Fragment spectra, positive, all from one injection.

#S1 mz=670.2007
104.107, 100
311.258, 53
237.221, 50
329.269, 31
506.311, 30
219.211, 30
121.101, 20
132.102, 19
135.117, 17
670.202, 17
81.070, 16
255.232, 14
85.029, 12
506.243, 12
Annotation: Tentative formulas, best first: C26H40NO17S+, score 0.88. Under C26H40NO17S+: assigned ions: 311.258 C19H35O3+, 255.232 C16H31O2+, 237.221 C16H29O+, 219.211 C16H27+, 135.117 C10H15+, 121.101 C9H13+, 85.029 C4H5O2+, 81.070 C6H9+. Retention 9.6 min.

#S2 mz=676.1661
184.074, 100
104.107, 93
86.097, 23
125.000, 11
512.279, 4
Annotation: Fragments with one fitting formula: 104.107 C5H14NO+, 86.097 C5H12N+. Retention 9.6 min.

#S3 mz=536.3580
104.107, 100 "C5H14NO+"
536.359, 94 "C30H50NO7+ (precursor)"
132.102, 22 "C6H14NO2+"
359.170, 13
111.044, 8 "C6H7O2+"
83.049, 5 "C5H7O+"
93.070, 5 "C7H9+"
95.086, 5 "C7H11+"
81.070, 5 "C6H9+"
107.086, 4 "C8H11+"
121.101, 4 "C9H13+"
105.070, 4 "C8H9+"
133.101, 4
Annotation: [M+H]+ of C30H49NO7; probably LDGCC 20:5, CCC=CCC=CCC=CCC=CCC=CCCCC(=O)OCC(O)COC(OCC[N+](C)(C)C)C(=O)[O-] or a near isomer. Retention 9.6 min.
Possible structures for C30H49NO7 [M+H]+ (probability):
  0.23 LDGCC 20:5, CCC=CCC=CCC=CCC=CCC=CCCCC(=O)OCC(O)COC(OCC[N+](C)(C)C)C(=O)[O-]
  0.77 none of these

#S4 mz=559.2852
139.016, 100 "C3H8O4P+"
359.258, 34 "C23H35O3+"
81.070, 30 "C6H9+"
131.086, 30 "C10H11+"
93.070, 29 "C7H9+"
95.086, 28 "C7H11+"
119.086, 27 "C9H11+"
105.070, 25 "C8H9+"
145.101, 24
79.054, 24 "C6H7+"
107.086, 23 "C8H11+"
91.054, 23 "C7H7+"
133.101, 21
159.117, 20 "C12H15+"
Annotation: Tentative composition C28H48O7PS+. Retention 9.6 min.

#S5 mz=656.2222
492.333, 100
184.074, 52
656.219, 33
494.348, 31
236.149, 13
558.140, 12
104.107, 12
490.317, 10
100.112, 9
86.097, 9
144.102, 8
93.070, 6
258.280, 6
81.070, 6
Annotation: Fragments with one fitting formula: 144.102 C7H14NO2+, 104.107 C5H14NO+, 100.112 C6H14N+, 93.070 C7H9+, 86.097 C5H12N+, 81.070 C6H9+. Retention 9.6 min.

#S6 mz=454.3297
104.107, 100 "C5H14NO+"
454.331, 17 "C22H49NO6P+ (precursor)"
184.074, 12 "C5H15NO4P+"
86.097, 9 "C5H12N+"
125.000, 5 "C2H6O4P+"
Annotation: Probably LPC O-14:0, C22H48NO6P, as [M+H]+. Retention 9.7 min.

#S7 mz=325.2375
209.117, 100 "C12H17O3+"
262.189, 95
237.111, 76
155.107, 68 "C9H15O2+"
308.194, 62
290.184, 56
95.086, 53 "C7H11+"
121.101, 47 "C9H13+"
81.070, 44 "C6H9+"
109.101, 41 "C8H13+"
107.086, 41 "C8H11+"
133.101, 40
119.086, 39 "C9H11+"
279.197, 36
Annotation: C19H33O4+; most likely C19H32O4 as [M+H]+. No structure assigned. Retention 9.7 min.

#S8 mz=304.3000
304.300, 100 "C21H38N+ (precursor)"
91.054, 42 "C7H7+"
212.237, 25 "C14H30N+ (loss of C7H8)"
Annotation: Benzododecinium, CCCCCCCCCCCC[N+](C)(C)Cc1ccccc1 or a close isomer (C21H38N, [M]+). Likely class: Benzene and substituted derivatives. Retention 9.7 min.
Possible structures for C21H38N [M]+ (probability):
  0.97 Benzododecinium, CCCCCCCCCCCC[N+](C)(C)Cc1ccccc1
  0.03 none of these

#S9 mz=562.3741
104.107, 100 "C5H14NO+"
562.374, 74 "C32H52NO7+ (precursor)"
132.102, 22 "C6H14NO2+"
178.108, 6 "C7H16NO4+"
86.097, 5 "C5H12N+"
Annotation: Tentative composition C32H52NO7+. Retention 9.7 min.

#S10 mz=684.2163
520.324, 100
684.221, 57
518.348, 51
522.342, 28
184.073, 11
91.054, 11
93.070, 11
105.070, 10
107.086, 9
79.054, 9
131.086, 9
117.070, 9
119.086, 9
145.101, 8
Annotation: Fragments with one fitting formula: 131.086 C10H11+, 119.086 C9H11+, 117.070 C9H9+, 107.086 C8H11+, 105.070 C8H9+, 93.070 C7H9+, 91.054 C7H7+, 79.054 C6H7+. Retention 9.7 min.

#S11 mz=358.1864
99.044, 100 "C5H7O2+"
209.154, 42 "C13H21O2+"
312.309, 29
151.039, 29 "C8H7O3+"
207.102, 29 "C12H15O3+"
183.065, 26 "C9H11O4+"
246.197, 25
115.039, 25 "C5H7O3+"
179.107, 24 "C11H15O2+"
95.086, 21 "C7H11+"
291.195, 21
135.080, 20 "C9H11O+"
107.086, 19 "C8H11+"
133.101, 19
Annotation: C17H28NO7+; most likely C17H24O7 as [M+NH4]+. No structure assigned. This scan alone may not settle the call. Retention 9.7 min.

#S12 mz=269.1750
195.138, 100 "C12H19O2+ (loss of C3H6O2)"
109.101, 29 "C8H13+"
135.081, 18 "C9H11O+"
149.133, 16 "C11H17+"
95.086, 16 "C7H11+"
237.149, 14 "C14H21O3+ (loss of CH4O)"
139.075, 14 "C8H11O2+"
191.143, 13 "C13H19O+ (loss of C2H6O3)"
137.096, 13 "C9H13O+"
151.148, 13 "C11H19+"
123.117, 12 "C9H15+"
209.133, 12
185.096, 11 "C13H13O+ (loss of C2H12O3)"
227.143, 11
Annotation: C15H25O4+; most likely C15H24O4 as [M+H]+. No structure assigned. Retention 9.7 min.

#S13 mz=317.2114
317.212, 100 "C20H29O3+ (precursor)"
299.201, 42 "C20H27O2+ (loss of H2O)"
109.101, 38 "C8H13+"
81.070, 34 "C6H9+"
285.149, 31
299.164, 29
119.086, 29 "C9H11+"
243.139, 25 "C16H19O2+ (loss of C4H10O)"
95.086, 25 "C7H11+"
257.155, 25 "C17H21O2+ (loss of C3H8O)"
107.086, 24 "C8H11+"
191.143, 23 "C13H19O+"
109.065, 22 "C7H9O+"
133.101, 22
Annotation: Tentatively hydroxyretinoate, CC(C=CC1=C(C)C(O)CCC1(C)C)=CC=CC(C)=CC(=O)O or a related isomer (C20H28O3, [M+H]+). Retention 9.8 min.
Possible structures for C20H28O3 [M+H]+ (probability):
  0.39 hydroxyretinoate, CC(C=CC1=C(C)C(O)CCC1(C)C)=CC=CC(C)=CC(=O)O
  0.04 18-hydroxyretinoate, CC(C=CC1=C(CO)CCCC1(C)C)=CC=CC(C)=CC(=O)O
  0.04 CC1=CCCC2(C)OC2CCC(C)=CC2OC(=O)C(C)=C2CC1
  0.53 none of these

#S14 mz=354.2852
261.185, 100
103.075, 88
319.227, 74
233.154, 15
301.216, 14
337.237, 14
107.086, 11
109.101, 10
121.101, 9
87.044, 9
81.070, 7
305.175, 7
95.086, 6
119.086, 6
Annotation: Tentative composition C17H40NO6+. This spectrum alone may not be enough to confirm it. Some main peaks are unassigned, so the spectrum may be mixed. Retention 9.8 min.

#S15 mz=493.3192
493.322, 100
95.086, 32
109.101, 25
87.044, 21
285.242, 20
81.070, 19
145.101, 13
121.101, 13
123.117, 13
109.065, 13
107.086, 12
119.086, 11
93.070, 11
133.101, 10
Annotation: Tentative formulas, best first: C23H43F2N4O5+, score 0.84; C25H49O7S+, score 0.11. Top candidate: [M+H]+ of C23H42F2N4O5. Under C23H43F2N4O5+: peaks explained: 285.242 C17H33O3+, 123.117 C9H15+, 121.101 C9H13+, 119.086 C9H11+, 109.101 C8H13+, 109.065 C7H9O+, 107.086 C8H11+, 95.086 C7H11+, 87.044 C4H7O2+, 81.070 C6H9+. Retention 9.8 min.

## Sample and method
Source given for the study: Ocean Environmental Samples
Instrument: Q Exactive
Sample metadata: method: Q Exactive LC-MS
Project: 220420 PlumesBlooms EnvMetabOrbi
MassIVE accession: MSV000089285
